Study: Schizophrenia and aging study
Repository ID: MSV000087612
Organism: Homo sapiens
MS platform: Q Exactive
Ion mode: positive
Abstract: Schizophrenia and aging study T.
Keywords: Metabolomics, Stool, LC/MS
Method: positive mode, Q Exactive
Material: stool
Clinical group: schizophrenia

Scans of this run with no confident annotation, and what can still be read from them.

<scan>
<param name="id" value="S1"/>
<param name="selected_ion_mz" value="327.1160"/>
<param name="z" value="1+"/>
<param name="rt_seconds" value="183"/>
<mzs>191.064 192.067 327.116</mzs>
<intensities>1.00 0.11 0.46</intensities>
<assignment>"C10H11N2S+ loss of C8H8O2" "" "C18H19N2O2S+ (precursor)"</assignment>
</scan>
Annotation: Best ion formula, uncertain: C18H19N2O2S+.

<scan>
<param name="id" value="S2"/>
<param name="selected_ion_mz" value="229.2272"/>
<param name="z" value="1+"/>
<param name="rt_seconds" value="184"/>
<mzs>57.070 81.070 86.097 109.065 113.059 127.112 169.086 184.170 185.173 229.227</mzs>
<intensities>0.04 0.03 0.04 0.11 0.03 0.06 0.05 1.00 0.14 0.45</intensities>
<assignment>"C4H9+ (*CCCC)" "" "C5H12N+ (*CCCN(C)C)" "C7H9O+ loss of C6H20N2" "" "C8H15O+ (*C(=O)CCCCCCC)" "" "C11H22NO+ loss of C2H7N" "" "C13H29N2O+ (precursor)"</assignment>
</scan>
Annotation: Likely N-[3-(dimethylamino)propyl]octanamide, CCCCCCCC(=O)NCCCN(C)C (C13H28N2O, [M+H]+).
Chance of each structure for C13H28N2O [M+H]+: N-[3-(dimethylamino)propyl]octanamide, CCCCCCCC(=O)NCCCN(C)C, p=0.76; other, p=0.24

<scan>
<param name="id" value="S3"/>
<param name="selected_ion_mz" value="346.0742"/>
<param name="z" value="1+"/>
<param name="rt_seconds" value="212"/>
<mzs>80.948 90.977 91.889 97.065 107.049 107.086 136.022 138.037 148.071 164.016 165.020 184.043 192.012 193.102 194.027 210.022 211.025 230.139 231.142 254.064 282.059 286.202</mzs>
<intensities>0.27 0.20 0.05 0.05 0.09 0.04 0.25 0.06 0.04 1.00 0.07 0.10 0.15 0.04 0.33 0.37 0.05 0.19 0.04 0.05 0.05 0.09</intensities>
<assignment>"" "" "" "C6H9O+" "C7H7O+" "" "C7H6NS+" "C7H8NS+" "" "C8H6NOS+ loss of C9H10O4" "" "C8H10NO2S+ loss of C9H6O3" "C9H6NO2S+ loss of C8H10O3" "" "C9H8NO2S+ loss of C8H8O3" "C9H8NO3S+ loss of C8H8O2" "" "" "" "C15H12NOS+ loss of C2H4O4" "C16H12NO2S+ loss of CH2O2 + H2O" ""</assignment>
</scan>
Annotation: Tentatively O=C(O)CN1C(=O)C(O)C(c2ccc(O)cc2)Sc2ccccc21 (C17H15NO5S, [M+H]+).
Chance of each structure for C17H15NO5S [M+H]+: O=C(O)CN1C(=O)C(O)C(c2ccc(O)cc2)Sc2ccccc21, p=0.64; other, p=0.36

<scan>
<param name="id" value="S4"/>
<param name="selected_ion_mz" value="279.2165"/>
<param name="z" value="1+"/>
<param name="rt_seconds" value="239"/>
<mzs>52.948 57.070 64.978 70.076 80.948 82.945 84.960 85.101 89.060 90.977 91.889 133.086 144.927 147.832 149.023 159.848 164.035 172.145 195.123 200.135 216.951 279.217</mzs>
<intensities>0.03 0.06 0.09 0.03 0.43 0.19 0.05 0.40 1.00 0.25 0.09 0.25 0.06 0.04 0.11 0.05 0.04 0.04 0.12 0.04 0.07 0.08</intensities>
<assignment>"" "C4H9+" "" "" "" "" "" "C6H13+ loss of C8H18O5" "C4H9O2+ loss of C10H22O3" "" "" "C6H13O3+ loss of C8H18O2" "" "" "" "" "" "" "C8H19O5+ loss of C6H12" "" "" "C14H31O5+ (precursor)"</assignment>
</scan>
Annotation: Likely formula C14H30O5 ([M+H]+, ion C14H31O5+). A better scan would help confirm this.
Chance of each structure for C14H30O5 [M+H]+: 2-[2-[2-(2-hexoxyethoxy)ethoxy]ethoxy]ethanol, CCCCCCOCCOCCOCCOCCO (in silico), p=0.11; 2-[2-[2-[2-(4-methylpentoxy)ethoxy]ethoxy]ethoxy]ethanol, CC(C)CCCOCCOCCOCCOCCO, p=0.09; 2-[2-[2-[2-(3-methylpentoxy)ethoxy]ethoxy]ethoxy]ethanol, CCC(C)CCOCCOCCOCCOCCO, p=0.05; other, p=0.75

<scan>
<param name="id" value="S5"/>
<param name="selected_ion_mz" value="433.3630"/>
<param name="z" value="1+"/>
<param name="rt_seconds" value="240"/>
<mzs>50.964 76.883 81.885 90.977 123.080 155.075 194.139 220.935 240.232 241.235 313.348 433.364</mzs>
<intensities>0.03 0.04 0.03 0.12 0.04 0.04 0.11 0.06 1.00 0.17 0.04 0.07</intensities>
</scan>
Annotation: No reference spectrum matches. Candidate ion formulas, none certain: C23H49N2O5+ 0.43.

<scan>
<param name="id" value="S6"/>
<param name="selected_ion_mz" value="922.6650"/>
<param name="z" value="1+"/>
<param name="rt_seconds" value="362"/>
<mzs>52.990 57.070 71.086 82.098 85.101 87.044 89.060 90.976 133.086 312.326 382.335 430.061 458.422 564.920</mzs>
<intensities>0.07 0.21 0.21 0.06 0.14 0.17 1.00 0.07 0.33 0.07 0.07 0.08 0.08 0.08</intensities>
<assignment>"" "C4H9+" "C5H11+" "" "C6H13+" "C4H7O2+" "C4H9O2+" "" "C6H13O3+" "C20H42NO+" "" "" "" ""</assignment>
</scan>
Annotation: Tentatively CCCCCCCCCCCCCOCCOCCOCCOCCOCCOCCOCCOCCOCCOCCOCCOCCOCCOCCOCCOCCO or a related isomer (C45H92O17, [M+NH4]+).
Chance of each structure for C45H92O17 [M+NH4]+: CCCCCCCCCCCCCOCCOCCOCCOCCOCCOCCOCCOCCOCCOCCOCCOCCOCCOCCOCCOCCO, p=0.33; CC(C)CCCCCCCCCCOCCOCCOCCOCCOCCOCCOCCOCCOCCOCCOCCOCCOCCOCCOCCOCCO, p=0.09; other, p=0.58
